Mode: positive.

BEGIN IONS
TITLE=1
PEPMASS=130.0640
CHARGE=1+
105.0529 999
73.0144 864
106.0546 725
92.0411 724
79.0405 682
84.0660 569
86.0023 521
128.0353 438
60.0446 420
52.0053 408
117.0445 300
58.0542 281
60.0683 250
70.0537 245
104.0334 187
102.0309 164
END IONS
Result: The ion is C9H8N+. A better scan would help confirm this. Retention time: 62 s.

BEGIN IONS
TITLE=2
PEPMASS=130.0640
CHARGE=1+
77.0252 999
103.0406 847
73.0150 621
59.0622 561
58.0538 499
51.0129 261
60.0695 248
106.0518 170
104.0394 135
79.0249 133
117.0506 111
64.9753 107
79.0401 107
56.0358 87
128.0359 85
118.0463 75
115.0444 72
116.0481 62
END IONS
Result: The ion is C9H8N+. A better scan would help confirm this. Retention time: 62 s.

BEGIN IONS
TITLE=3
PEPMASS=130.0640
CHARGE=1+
77.0265 999
51.0117 554
58.0537 527
102.0312 110
90.0346 102 C6H4N+ (C3H4 lost)
52.0166 97
79.0426 64
105.0202 47
75.0094 44
104.0378 41
78.0325 41
103.0425 40
END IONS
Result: Tentative composition C9H8N+. Confidence 0.53. Retention time: 62 s.
Ranked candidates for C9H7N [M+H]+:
Quinoline, c1ccc2ncccc2c1: 22%
none of these: 78%

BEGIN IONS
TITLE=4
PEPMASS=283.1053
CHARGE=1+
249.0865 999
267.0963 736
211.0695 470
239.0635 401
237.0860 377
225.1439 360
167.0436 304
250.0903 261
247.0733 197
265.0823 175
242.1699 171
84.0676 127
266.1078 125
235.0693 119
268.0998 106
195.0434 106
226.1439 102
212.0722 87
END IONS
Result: Tentative composition C16H15N2O3+. A better scan would help confirm this. Much of the strong signal is not assigned to this ion. Retention time: 62 s.

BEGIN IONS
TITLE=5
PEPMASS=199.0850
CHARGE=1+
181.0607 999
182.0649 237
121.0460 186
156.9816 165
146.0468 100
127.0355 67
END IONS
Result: The ion is C12H11N2O+. A better scan would help confirm this. Retention time: 64 s.

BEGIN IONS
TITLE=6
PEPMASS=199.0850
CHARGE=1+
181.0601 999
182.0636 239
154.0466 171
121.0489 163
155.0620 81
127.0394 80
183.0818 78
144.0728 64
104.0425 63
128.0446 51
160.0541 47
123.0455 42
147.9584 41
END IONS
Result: The ion is C12H11N2O+. A better scan would help confirm this. Much of the strong signal is not assigned to this ion. Retention time: 64 s.

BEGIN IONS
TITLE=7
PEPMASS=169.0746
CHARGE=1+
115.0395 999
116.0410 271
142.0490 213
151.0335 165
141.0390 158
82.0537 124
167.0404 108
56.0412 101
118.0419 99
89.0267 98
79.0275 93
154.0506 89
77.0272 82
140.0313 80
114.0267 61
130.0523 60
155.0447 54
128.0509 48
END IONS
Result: The ion is C11H9N2+. A better scan would help confirm this. Retention time: 66 s.

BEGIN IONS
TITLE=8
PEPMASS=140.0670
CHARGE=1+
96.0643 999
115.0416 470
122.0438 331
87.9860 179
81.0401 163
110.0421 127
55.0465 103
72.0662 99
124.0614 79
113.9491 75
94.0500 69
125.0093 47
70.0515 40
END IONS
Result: Tentative composition C5H11NNaO2+. A better scan would help confirm this. Retention time: 67 s.

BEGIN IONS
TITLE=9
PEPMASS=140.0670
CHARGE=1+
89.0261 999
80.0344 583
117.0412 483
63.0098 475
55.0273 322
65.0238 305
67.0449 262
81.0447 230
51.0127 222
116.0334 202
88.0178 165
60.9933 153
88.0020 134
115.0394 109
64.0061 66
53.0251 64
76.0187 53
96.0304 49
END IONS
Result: Tentative composition C5H11NNaO2+. A better scan would help confirm this. Much of the strong signal is not assigned to this ion. Retention time: 67 s.

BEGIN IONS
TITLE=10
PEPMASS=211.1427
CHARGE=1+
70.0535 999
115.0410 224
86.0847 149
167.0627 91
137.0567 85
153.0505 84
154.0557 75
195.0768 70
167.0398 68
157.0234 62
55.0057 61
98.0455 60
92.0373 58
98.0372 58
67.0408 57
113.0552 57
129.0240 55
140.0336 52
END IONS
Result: C11H19N2O2+; most likely C11H18N2O2 as [M+H]+. No structure assigned. A better scan would help confirm this. Confidence 0.81. Retention time: 68 s.

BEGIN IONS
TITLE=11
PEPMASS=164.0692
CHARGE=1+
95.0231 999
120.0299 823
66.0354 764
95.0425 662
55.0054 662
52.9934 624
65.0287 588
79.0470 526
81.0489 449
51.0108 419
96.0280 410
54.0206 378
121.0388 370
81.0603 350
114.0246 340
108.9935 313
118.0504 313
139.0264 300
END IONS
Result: Tentative composition C9H10NO2+. A better scan would help confirm this. Much of the strong signal is not assigned to this ion. Retention time: 68 s.

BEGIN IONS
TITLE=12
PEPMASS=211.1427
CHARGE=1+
70.0533 999
183.1347 494
86.0830 358
114.0756 115
138.1120 69
154.0597 66
184.1385 65
166.1062 61
155.1421 59 C10H19O+ (CN2O lost)
167.1363 52
168.1341 44
END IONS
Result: C11H19N2O2+; most likely C11H18N2O2 as [M+H]+. No structure assigned. A better scan would help confirm this. Confidence 0.81. Retention time: 69 s.

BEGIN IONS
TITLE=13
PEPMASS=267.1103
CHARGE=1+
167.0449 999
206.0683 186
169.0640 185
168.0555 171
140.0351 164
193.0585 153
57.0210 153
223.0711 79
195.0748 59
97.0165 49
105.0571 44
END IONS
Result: Tentative composition C16H15N2O2+. A better scan would help confirm this. Much of the strong signal is not assigned to this ion. Retention time: 70 s.

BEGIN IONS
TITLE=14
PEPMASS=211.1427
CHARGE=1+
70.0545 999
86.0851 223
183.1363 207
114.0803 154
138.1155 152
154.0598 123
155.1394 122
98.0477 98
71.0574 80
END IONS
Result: Tentative composition C11H19N2O2+. A better scan would help confirm this. Much of the strong signal is not assigned to this ion. Retention time: 71 s.

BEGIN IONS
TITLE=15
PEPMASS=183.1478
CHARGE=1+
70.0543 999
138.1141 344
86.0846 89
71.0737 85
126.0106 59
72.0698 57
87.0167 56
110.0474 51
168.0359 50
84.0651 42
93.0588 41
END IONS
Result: Tentative composition C10H19N2O+. A better scan would help confirm this. Much of the strong signal is not assigned to this ion. Retention time: 71 s.

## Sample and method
Organism or sample type: Antarctic bacteria
Instrument: Agilent QTOF
Treatment: untreated control
Medium: GYA
Dataset: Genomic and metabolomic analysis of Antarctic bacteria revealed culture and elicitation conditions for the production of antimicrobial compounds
